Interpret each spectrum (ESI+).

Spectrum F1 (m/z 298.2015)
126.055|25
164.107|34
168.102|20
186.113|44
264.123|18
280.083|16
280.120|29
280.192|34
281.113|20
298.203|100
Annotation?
The ion is C16H28NO4+. A better scan would help confirm this. Elutes at 2.2 min.

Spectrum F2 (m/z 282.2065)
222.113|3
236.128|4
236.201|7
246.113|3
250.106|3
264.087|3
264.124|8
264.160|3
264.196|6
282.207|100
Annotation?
Tentative composition C16H28NO3+. Elutes at 3.9 min.

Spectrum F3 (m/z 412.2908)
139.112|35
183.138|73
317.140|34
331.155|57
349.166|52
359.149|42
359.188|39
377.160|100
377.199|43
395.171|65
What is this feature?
Likely formula C19H38O8 ([M+NH4]+, ion C19H42NO8+). Much of the strong signal is not assigned to this ion. Elutes at 6.8 min.

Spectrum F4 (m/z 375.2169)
93.070|30 "C7H9+"
107.086|29 "C8H11+"
109.065|42 "C7H9O+"
119.086|31 "C9H11+"
121.101|27 "C9H13+"
123.081|26 "C8H11O+"
135.080|36 "C9H11O+"
145.101|29 "C11H13+"
357.208|43
375.217|100 "C22H31O5+ precursor"
What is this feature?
The ion is C22H31O5+. Estimated probability 1.00. Elutes at 8.8 min.

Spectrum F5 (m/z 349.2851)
107.086|5 "C8H11+"
109.101|4 "C8H13+"
119.086|4 "C9H11+"
121.101|4 "C9H13+"
133.101|4 "C10H13+"
289.264|6 "C19H33N2+ loss of C2H4O2"
317.259|50 "C20H33N2O+ loss of CH4O"
331.191|8
332.194|11
349.285|100 "C21H37N2O2+ precursor"
Best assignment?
Tentative composition C21H37N2O2+. Estimated probability 0.72. Elutes at 9.1 min.

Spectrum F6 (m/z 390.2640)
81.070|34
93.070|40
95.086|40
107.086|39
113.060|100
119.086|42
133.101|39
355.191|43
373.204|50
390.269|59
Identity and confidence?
Small ions: 133.101 C10H13+, 119.086 C9H11+, 113.060 C6H9O2+, 107.086 C8H11+, 95.086 C7H11+, 93.070 C7H9+, 81.070 C6H9+. Elutes at 9.6 min.

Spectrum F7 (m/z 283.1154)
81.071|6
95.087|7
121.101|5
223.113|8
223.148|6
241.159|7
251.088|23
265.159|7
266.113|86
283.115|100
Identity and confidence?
Small ions: 121.101 C9H13+. Candidate ion formulas, none certain: C18H19OS+ (50% of fragment height). Elutes at 10.2 min.

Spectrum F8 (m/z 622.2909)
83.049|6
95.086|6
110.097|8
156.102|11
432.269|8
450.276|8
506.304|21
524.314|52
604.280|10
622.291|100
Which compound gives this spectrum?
Neutral losses: H2O to 604.280, H3PO4 to 524.314. Small ions: 156.102 C8H14NO2+, 110.097 C7H12N+, 95.086 C7H11+, 83.049 C5H7O+. Elutes at 10.3 min.

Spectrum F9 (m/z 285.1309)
183.117|4 "C14H15+"
185.133|5 "C14H17+ loss of C4H4OS"
225.073|12 "C15H13S+ loss of C3H8O"
225.164|6 "C17H21+ loss of COS"
239.089|32 "C16H15S+ loss of C2H6O"
243.175|4
253.104|13
267.175|11
268.128|100 "C18H20S+•"
285.131|98 "C18H21OS+ precursor"
Best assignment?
Tentative composition C18H21OS+. Estimated probability 0.82. Elutes at 10.4 min.

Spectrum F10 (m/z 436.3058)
81.070|31 "C6H9+"
95.086|39 "C7H11+"
107.086|28 "C8H11+"
119.086|34 "C9H11+"
127.112|100 "C8H15O+"
149.024|31 "C8H5O3+"
159.066|33 "C7H11O4+"
281.190|90
355.228|39 "C23H31O3+ loss of C2H11NO2"
391.270|29
What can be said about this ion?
Tentative composition C25H42NO5+. Estimated probability 0.81. Elutes at 10.6 min.

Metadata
Source given for the study: environmental samples
Mass spectrometer: Q Exactive
Preparation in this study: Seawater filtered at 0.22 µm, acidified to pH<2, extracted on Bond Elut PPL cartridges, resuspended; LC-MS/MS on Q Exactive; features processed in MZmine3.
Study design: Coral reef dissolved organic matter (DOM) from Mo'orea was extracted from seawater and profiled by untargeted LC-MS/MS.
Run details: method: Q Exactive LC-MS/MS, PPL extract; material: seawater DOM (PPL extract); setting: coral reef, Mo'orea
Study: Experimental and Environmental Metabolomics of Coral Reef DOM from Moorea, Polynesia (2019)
